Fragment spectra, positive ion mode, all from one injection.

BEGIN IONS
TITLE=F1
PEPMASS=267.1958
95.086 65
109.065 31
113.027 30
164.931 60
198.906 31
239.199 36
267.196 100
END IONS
Ion formula probably C16H27O3+. A better scan would help confirm this. Retention 1314 s. Collision energy 25.

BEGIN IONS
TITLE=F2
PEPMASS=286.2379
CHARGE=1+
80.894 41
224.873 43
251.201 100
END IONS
Ion formula probably C16H32NO3+. Retention 1314 s. Collision energy 25.
Candidates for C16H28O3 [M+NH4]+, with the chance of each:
NP45, CC1(C)CCCC2(C)C1CCC(C)(O)C2CC(=O)O 0.12
not listed 0.88
Peaks:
251.201 = C16H27O2+ loss of H2O + NH3

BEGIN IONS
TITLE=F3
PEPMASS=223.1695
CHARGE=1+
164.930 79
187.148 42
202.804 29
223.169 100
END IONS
Ion formula C14H23O2+; adduct and structure open. A better scan would help confirm this. The spectrum may be mixed. Retention 1315 s. Collision energy 25.

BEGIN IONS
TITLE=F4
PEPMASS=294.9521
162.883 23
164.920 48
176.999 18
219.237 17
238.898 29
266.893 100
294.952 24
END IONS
Likely inorganic or metal-containing ion. A better scan would help confirm this. The spectrum may be mixed. Retention 1316 s. Collision energy 25.

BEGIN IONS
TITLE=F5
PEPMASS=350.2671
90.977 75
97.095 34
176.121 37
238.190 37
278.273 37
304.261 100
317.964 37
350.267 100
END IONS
Ion formula probably C19H37NNaO3+. A better scan would help confirm this. Retention 1316 s. Collision energy 25.

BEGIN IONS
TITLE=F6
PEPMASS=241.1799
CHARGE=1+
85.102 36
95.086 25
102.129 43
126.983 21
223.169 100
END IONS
Ion formula C14H25O3+; adduct and structure open. The spectrum may be mixed. Retention 1317 s. Collision energy 25.

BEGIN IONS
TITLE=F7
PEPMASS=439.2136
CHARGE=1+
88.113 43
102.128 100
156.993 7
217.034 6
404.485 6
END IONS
Small ions: 102.128 C6H16N+, 88.113 C5H14N+. Retention 1318 s. Collision energy 25.

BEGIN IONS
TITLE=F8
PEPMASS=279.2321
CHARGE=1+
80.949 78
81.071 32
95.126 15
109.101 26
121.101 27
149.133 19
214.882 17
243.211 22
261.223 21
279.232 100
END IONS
C18H31O2+; most likely C18H30O2 as [M+H]+. No structure assigned. The spectrum may be mixed. Retention 1318 s. Collision energy 25.
Peaks:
279.232 = precursor
261.223 = C18H29O+ loss of H2O
243.211 = C18H27+ loss of 2 H2O
149.133 = C11H17+
121.101 = C9H13+
109.101 = C8H13+
81.071 = C6H9+

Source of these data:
Species: Homo sapiens
MS platform: Thermo Q Exactive Orbitrap
Material: renal cancer cells
Genotype: STBD1 knockdown (shSTBD1)
Medium: DMEM with 10% fetal bovine serum
Method: positive ion mode
Strain: RCC4
Extract: methanol-chloroform lipid extraction
Title: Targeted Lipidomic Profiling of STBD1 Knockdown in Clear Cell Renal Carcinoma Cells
